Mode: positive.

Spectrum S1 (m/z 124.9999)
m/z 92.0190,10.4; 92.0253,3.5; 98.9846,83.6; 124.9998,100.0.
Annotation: Best ion formula, uncertain: C2H6O4P+. May be an in-source fragment. Estimated probability 0.50. Eluted at 15.9 min.

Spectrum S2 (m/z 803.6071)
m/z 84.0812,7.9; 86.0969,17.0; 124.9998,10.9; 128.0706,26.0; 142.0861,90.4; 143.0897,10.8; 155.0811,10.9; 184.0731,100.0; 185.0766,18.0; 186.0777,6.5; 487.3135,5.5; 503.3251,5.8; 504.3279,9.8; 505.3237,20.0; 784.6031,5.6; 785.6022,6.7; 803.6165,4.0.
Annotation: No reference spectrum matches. No formula scored well. By mass alone: 128.0706 C6H10NO2+, 86.0969 C5H12N+, 84.0812 C5H10N+. Eluted at 15.9 min.

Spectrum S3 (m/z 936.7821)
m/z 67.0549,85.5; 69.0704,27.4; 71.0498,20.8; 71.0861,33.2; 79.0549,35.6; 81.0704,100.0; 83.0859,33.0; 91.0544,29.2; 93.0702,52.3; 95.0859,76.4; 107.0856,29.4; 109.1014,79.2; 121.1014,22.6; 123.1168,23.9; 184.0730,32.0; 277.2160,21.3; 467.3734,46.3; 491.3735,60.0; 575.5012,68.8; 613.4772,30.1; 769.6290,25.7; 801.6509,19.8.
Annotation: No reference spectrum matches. No formula scored well. By mass alone: 109.1014 C8H13+, 81.0704 C6H9+, 67.0549 C5H7+. Eluted at 15.9 min.

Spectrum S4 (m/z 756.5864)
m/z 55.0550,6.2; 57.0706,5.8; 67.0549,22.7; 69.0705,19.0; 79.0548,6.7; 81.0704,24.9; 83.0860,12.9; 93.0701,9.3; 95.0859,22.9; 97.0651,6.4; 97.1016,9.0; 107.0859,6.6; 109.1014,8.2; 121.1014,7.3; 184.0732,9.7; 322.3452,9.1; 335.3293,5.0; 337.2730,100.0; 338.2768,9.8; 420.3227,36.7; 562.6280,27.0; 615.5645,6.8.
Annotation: Ion formula C43H83NO7P+; adduct and structure open. Eluted at 15.9 min.

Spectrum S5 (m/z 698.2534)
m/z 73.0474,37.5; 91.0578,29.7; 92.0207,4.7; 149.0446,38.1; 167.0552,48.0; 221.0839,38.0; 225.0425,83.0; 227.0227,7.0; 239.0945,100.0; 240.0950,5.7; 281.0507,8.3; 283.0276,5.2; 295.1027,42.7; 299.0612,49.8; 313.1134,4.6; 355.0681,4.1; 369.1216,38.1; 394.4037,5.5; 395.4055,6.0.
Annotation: Likely siloxane background ion. Estimated probability 0.95. Eluted at 15.9 min.

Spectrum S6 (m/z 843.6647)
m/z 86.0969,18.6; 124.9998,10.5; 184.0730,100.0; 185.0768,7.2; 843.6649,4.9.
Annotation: Likely the lipid PC 40:2 (C48H92NO8P, [M+H]+). The selected precursor is its M+1 isotope peak. Estimated probability 0.81. Eluted at 16.0 min.

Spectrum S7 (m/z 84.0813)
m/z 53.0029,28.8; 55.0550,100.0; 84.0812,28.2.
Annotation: Best ion formula, uncertain: C5H10N+. Estimated probability 0.85. Eluted at 16.0 min.

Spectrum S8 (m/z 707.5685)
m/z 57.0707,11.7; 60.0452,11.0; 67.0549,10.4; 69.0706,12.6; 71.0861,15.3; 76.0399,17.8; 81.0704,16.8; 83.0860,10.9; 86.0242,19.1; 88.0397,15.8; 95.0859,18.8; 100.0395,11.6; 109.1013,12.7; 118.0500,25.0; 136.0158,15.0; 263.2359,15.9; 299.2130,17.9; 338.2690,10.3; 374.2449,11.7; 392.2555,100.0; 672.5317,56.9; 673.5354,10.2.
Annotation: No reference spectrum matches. Tentative formulas, best first: C40H75N4O6+ (score 0.19, explains 92%). By mass alone: 118.0500 C4H8NO3+, 95.0859 C7H11+, 86.0242 C3H4NO2+. Eluted at 16.0 min.

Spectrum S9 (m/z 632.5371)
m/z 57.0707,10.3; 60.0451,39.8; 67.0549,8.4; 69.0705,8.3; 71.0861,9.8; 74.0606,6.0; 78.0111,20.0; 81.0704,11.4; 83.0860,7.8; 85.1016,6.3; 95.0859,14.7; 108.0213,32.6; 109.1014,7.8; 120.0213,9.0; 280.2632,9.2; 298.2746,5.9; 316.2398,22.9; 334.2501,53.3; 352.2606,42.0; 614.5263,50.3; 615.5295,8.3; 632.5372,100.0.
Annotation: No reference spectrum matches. No formula scored well. By mass alone: 95.0859 C7H11+, 81.0704 C6H9+, 71.0861 C5H11+. Eluted at 16.0 min.

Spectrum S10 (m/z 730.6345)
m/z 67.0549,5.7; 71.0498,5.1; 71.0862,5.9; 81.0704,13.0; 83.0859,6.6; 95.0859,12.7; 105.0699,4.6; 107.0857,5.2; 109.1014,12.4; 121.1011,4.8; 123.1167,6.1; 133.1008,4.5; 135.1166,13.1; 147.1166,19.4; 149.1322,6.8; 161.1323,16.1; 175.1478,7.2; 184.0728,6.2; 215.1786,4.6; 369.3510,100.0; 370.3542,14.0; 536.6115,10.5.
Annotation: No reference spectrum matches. No formula scored well. By mass alone: 135.1166 C10H15+, 95.0859 C7H11+, 81.0704 C6H9+. Eluted at 16.0 min.

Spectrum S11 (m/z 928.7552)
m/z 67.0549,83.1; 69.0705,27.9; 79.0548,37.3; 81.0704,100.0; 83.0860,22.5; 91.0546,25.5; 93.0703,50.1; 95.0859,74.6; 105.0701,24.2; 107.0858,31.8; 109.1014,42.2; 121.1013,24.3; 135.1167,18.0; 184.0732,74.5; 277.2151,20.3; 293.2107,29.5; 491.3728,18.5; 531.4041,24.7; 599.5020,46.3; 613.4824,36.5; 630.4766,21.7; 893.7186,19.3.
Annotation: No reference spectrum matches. No formula scored well. By mass alone: 95.0859 C7H11+, 81.0704 C6H9+, 67.0549 C5H7+. Eluted at 16.0 min.

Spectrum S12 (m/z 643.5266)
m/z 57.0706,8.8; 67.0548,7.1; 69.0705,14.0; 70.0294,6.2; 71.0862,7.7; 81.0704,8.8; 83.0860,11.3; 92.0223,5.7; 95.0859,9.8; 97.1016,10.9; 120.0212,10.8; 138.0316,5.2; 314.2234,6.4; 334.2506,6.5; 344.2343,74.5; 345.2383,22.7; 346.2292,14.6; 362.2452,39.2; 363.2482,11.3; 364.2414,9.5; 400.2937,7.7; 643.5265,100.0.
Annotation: Best ion formula, uncertain: C39H72NaO5+. Eluted at 16.0 min.

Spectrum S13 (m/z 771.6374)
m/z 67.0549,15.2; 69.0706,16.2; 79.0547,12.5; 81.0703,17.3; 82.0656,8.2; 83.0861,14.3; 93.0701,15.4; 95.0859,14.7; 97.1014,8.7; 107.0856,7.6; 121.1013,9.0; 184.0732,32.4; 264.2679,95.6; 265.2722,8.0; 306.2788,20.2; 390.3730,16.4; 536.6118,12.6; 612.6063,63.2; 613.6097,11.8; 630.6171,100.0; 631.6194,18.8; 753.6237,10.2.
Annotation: Best ion formula, uncertain: C44H88N2O6P+. This scan alone may not settle the call. Eluted at 16.0 min.

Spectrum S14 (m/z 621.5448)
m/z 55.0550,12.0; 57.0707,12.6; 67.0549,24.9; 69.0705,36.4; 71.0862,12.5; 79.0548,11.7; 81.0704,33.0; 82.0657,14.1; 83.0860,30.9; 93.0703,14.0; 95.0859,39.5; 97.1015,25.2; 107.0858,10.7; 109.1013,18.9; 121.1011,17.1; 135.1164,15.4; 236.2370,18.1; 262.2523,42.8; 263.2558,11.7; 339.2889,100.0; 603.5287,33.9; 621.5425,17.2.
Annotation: Ion formula C39H73O5+; adduct and structure open. Likely class: Glycerolipids. Estimated probability 1.00. Eluted at 16.0 min.

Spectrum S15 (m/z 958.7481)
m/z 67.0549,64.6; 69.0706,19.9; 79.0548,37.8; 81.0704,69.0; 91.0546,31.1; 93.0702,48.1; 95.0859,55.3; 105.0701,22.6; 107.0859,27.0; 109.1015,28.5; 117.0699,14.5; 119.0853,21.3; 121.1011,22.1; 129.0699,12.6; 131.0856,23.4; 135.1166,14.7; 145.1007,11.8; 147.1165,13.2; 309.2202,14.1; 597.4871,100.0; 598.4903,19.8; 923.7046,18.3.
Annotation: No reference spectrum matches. No formula scored well. By mass alone: 95.0859 C7H11+, 81.0704 C6H9+, 67.0549 C5H7+. Eluted at 16.0 min.

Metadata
Organism or sample type: Homo sapiens
Acquired on: Q-Exactive MS
Study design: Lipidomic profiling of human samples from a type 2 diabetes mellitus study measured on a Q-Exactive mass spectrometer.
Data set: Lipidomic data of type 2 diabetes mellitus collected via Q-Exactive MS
Keywords: metabolomics
